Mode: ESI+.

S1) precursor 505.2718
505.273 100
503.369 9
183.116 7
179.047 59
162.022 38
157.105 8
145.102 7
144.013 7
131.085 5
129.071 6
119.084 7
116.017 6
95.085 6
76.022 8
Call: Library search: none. No formula scored well. Fragments with one fitting formula: 95.085 C7H11+. tR 395 s.

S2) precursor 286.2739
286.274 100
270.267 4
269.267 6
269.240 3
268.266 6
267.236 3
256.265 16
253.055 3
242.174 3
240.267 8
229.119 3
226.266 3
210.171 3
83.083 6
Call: Composition C17H36NO2+; not identified further. tR 409 s.

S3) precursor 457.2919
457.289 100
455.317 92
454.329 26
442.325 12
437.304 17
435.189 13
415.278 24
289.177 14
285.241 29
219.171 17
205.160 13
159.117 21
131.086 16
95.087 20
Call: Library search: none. No formula scored well. Fragments with one fitting formula: 159.117 C12H15+. tR 412 s.

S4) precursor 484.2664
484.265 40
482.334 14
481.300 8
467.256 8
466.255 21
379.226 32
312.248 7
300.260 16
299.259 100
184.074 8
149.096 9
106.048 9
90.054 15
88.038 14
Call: Tentatively the lipid LPS 15:0 (C21H42NO9P, [M+H]+). A better scan would help confirm this. Confidence 0.61. tR 408 s.
Peaks:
- 88.038 = C3H6NO2+
- 149.096 = C10H13O+
- 184.074 = C5H15NO4P+
- 299.259 = C18H35O3+
- 466.255 = C21H41NO8P+
- 484.265 = C21H43NO9P+ (precursor)

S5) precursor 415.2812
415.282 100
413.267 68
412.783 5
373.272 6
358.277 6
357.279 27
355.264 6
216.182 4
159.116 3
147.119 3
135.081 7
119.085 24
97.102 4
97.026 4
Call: Composition C24H40NaO4+; not identified further. tR 404 s.

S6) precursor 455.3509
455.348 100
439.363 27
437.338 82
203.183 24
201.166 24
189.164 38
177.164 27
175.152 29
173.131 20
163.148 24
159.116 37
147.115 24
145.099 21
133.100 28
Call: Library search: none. No formula scored well. Fragments with one fitting formula: 163.148 C12H19+, 159.116 C12H15+. tR 398 s.

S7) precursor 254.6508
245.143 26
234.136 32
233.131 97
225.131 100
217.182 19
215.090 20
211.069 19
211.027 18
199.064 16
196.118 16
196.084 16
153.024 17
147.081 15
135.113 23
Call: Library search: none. No formula scored well. tR 410 s.

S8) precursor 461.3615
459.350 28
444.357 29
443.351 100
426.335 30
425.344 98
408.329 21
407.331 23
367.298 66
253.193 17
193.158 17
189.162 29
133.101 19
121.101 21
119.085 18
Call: Ion formula probably C29H49O4+. A better scan would help confirm this. tR 398 s.

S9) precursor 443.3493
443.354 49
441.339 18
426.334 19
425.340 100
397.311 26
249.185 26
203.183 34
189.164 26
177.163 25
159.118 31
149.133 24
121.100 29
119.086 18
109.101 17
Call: Ion formula probably C27H48NaO3+. Confidence 0.60. tR 397 s.
Peaks:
- 109.101 = C8H13+
- 119.086 = C9H11+
- 121.100 = C9H13+
- 177.163 = C13H21+
- 189.164 = C14H21+
- 249.185 = C16H25O2+
- 425.340 = C27H46NaO2+
- 443.354 = C27H48NaO3+ (precursor)

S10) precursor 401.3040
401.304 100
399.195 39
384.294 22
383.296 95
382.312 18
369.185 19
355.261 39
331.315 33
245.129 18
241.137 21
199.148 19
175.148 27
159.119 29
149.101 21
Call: Ion formula probably C26H41O3+. Much of the strong signal is not assigned to this ion. tR 391 s.

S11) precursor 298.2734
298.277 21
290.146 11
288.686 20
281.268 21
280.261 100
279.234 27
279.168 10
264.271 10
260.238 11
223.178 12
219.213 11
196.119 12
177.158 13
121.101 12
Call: Ion formula probably C18H36NO2+. tR 395 s.

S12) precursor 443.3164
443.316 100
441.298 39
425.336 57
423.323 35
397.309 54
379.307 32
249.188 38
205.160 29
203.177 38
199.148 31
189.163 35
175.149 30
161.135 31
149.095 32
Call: Ion formula probably C28H43O4+. A better scan would help confirm this. tR 396 s.

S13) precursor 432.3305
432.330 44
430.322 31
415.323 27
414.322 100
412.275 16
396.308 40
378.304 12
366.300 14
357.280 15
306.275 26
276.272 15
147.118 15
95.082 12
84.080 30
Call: Ion formula probably C23H46NO6+. A better scan would help confirm this. tR 399 s.

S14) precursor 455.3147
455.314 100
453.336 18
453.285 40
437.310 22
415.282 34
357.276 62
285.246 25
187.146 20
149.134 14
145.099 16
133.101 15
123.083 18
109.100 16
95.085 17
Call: Ion formula probably C29H43O4+. tR 408 s.

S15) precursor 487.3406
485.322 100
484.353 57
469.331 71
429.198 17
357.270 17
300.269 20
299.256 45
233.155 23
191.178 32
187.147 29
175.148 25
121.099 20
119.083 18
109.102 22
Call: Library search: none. No formula scored well. Mass differences fit H2O to 469.331. tR 399 s.

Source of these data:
Source: Mus musculus
Acquired on: maXis
Sample metadata: material: feces; method: reverse phase C18, ESI positive, maXis Impact HD; treatment: normal chow diet; health: no IgA; time: 4 months; antibiotics: none; strain: FVB; extract: ethanol-water (9:1)
Data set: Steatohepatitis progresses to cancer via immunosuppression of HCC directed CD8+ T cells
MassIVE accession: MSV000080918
